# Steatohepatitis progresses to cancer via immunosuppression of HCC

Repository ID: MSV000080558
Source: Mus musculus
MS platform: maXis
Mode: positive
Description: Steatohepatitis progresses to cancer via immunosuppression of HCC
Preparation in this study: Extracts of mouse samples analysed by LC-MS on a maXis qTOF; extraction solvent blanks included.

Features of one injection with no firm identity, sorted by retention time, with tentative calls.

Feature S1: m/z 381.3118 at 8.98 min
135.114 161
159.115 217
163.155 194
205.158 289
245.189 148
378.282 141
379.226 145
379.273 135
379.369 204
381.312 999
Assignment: Ion formula probably C27H41O+. This scan alone may not settle the call.

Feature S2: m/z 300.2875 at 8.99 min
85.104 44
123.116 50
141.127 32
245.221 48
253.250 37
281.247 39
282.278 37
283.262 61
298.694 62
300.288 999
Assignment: Ion formula probably C18H38NO2+.

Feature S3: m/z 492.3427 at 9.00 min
109.107 43
155.010 128 C3H8O5P+
320.328 315 C22H42N+
321.336 109
338.335 96
341.302 269 C21H41O3+
418.304 54 C22H45NO4P+ loss of C3H6O2
474.334 89 C25H49NO5P+ loss of H2O
477.304 68
492.344 999 precursor
Assignment: Ion formula probably C25H51NO6P+.

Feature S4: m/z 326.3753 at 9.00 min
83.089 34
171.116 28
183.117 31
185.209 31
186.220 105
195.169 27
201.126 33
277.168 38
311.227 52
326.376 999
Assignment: Ion formula probably C22H48N+. This scan alone may not settle the call.

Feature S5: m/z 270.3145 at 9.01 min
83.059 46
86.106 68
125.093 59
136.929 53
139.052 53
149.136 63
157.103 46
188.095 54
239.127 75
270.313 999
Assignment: Ion formula probably C18H40N+.

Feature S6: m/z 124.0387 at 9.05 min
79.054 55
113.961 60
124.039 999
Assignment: Composition C6H6NO2+; not identified further. This scan alone may not settle the call.

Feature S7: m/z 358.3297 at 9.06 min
95.084 147 C7H11+
111.117 147 C8H15+
246.228 126
264.238 142
266.284 209 C18H36N+ loss of C3H8O3
280.297 190 C19H38N+ loss of C2H6O3
284.290 138
322.311 308 C21H40NO+ loss of 2 H2O
340.319 999 C21H42NO2+ loss of H2O
341.321 314
Assignment: A weak lead: Cer 21:0;O2, C21H43NO3, [M+H]+.

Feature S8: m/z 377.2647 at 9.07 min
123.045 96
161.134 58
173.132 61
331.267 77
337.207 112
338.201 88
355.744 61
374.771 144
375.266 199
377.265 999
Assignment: Ion formula probably C23H37O4+. This scan alone may not settle the call.

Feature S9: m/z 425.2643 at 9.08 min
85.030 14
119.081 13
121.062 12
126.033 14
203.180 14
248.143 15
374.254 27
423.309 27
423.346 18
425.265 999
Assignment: Ion formula probably C25H38NaO4+. Another ion of the same compound would help confirm this.

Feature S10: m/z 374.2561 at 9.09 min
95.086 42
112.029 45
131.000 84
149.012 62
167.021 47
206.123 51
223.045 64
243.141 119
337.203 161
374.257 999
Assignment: By mass alone: 95.086 C7H11+. No confident formula. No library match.

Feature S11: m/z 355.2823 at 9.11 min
95.085 205 C7H11+
109.102 207
121.102 181 C9H13+
123.119 139
245.225 281 C18H29+
246.225 145
263.234 999 C18H31O+ loss of C3H8O3
264.240 214
337.272 361 C21H37O3+ loss of H2O
355.281 148 precursor
Assignment: A weak lead: MG 18:2, C21H38O4, [M+H]+. This scan alone may not settle the call.

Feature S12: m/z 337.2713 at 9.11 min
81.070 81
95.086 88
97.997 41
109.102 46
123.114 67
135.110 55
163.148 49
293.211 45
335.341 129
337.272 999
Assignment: Ion formula probably C21H37O3+.

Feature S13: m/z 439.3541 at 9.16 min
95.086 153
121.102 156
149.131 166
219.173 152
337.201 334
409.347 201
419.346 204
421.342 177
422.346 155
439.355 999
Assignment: Ion formula probably C30H47O2+.

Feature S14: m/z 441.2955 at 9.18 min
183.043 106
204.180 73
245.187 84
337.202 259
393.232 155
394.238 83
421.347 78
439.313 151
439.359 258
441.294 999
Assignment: No confident formula. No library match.

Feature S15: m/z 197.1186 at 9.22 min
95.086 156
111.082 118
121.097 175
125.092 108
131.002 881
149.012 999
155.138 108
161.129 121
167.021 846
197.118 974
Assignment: By mass alone: 95.086 C7H11+. No confident formula. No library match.

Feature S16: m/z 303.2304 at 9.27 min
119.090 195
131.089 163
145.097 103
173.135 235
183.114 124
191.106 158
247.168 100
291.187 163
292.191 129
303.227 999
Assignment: Ion formula probably C20H31O2+.

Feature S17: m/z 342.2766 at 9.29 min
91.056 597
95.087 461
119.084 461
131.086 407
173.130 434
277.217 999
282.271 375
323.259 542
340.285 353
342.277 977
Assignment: Ion formula probably C23H36NO+. This scan alone may not settle the call.

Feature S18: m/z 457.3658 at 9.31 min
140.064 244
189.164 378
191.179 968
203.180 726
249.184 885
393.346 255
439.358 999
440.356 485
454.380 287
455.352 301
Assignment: Composition C30H49O3+; not identified further.

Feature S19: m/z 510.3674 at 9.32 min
142.025 999 C2H9NO4P+
147.115 64 C11H15+
161.131 46 C12H17+
341.301 96
369.347 411 C27H45+
370.349 97
374.256 41
508.374 31
510.361 115
Assignment: Likely CC(C)CCCC(C)C1CCC2C3CC=C4CC(OP(=O)(O)OCCN)CCC4(C)C3CCC12C or a close isomer (C29H52NO4P, [M+H]+).
Structure candidates for C29H52NO4P [M+H]+, most likely first: CC(C)CCCC(C)C1CCC2C3CC=C4CC(OP(=O)(O)OCCN)CCC4(C)C3CCC12C (35%); not listed (65%)

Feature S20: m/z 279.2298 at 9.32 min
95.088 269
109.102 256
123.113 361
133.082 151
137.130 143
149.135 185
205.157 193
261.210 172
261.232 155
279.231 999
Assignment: Ion formula probably C18H31O2+. Much of the strong signal is not assigned to this ion.

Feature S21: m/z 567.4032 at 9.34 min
145.048 146 C6H9O4+
163.147 46 C12H19+
177.163 69 C13H21+
189.162 67 C14H21+
201.164 108 C15H21+
203.177 111 C15H23+
215.178 64 C16H23+
423.360 999 C30H47O+
424.363 282
425.368 45
Assignment: Ion formula probably C36H55O5+.
Structure candidates for C36H56O6 [M+H-H2O]+, most likely first: CC1=C(O)C(=O)CC(OC2CC(C)(C)CC3C4=CCC5C6(C)CCC(O)C(C)(CO)C6CCC5(C)C4(C)CCC23C)O1 (14%); not listed (86%)

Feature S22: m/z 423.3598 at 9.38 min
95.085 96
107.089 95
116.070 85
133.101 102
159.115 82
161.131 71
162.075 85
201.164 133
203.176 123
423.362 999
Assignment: By mass alone: 133.101 C10H13+, 116.070 C5H10NO2+, 95.085 C7H11+. No confident formula. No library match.

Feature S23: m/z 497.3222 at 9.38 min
98.984 248 H4O4P+
111.118 49
140.067 138
155.009 999 C3H8O5P+
173.020 271 C3H10O6P+
229.046 527
423.283 166 C21H44O6P+ loss of C3H6O2
495.311 46
495.346 50
497.323 702 precursor
Assignment: Probably LPG O-18:1, C24H49O8P, as [M+H]+.

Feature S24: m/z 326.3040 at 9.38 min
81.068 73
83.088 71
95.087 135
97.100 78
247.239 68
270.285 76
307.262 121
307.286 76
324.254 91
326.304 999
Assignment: Composition C20H40NO2+; not identified further.

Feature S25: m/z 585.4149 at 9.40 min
145.050 539 C6H9O4+
149.133 128
161.131 132 C12H17+
203.178 115 C15H23+
217.195 333 C16H25+
405.348 128 C30H45+
423.361 667 C30H47O+
424.367 197
441.371 999 C30H49O2+
442.373 227
Assignment: Ion formula probably C36H57O6+.

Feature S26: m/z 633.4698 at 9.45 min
319.222 91 C18H32NaO3+
320.229 35
337.233 694
338.235 105
631.441 21
633.469 999 precursor
Assignment: Ion formula probably C36H66NaO7+.
Structure candidates for C36H66O7 [M+Na]+, most likely first: CCCCCC=CCC(O)C(O)CCCCCCCC(=O)OC(CCCCCCCC(=O)O)C(O)CC=CCCCCC (in silico) (6%); CCCCCC=CCC(O)C(O)CCCCCCCC(=O)OC(CC=CCCCCC)C(O)CCCCCCCC(=O)O (in silico) (3%); CCCCCCC(O)CC=CCCCCCCC(O)C(=O)OC(CCCCCCC=CCC(O)CCCCCC)C(=O)O (in silico) (3%); not listed (88%)

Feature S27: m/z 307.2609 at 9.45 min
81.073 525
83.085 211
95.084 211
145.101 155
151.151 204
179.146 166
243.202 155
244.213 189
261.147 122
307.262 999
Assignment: Ion formula probably C20H35O2+.

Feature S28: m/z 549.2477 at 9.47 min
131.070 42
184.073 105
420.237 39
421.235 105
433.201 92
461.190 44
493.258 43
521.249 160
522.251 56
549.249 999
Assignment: Neutral losses: CO to 521.249. No confident formula. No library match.

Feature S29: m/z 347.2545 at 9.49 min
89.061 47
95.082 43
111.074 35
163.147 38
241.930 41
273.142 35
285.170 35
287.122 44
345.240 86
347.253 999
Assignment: Ion formula probably C22H35O3+. This scan alone may not settle the call.

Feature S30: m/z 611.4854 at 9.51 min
165.089 169 C10H13O2+
261.215 135
279.232 404 C18H31O2+
297.242 247 C18H33O3+
298.246 160
315.249 241 C18H35O4+
593.474 314 C36H65O6+ loss of H2O
609.306 93
609.396 99
609.470 999
Assignment: Ion formula probably C36H67O7+. This scan alone may not settle the call.
Structure candidates for C36H66O7 [M+H]+, most likely first: CCCCCCCCCCCCC(O)C1CCC(C(O)CCC(O)CCCCCCCCC(O)CC2=CC(C)OC2=O)O1 (7%); CCCCCCCCCCCOCC1CCC(O)C(OCCCCCCCCCCCCC(O)CC2=CC(C)OC2=O)O1 (3%); not listed (90%)
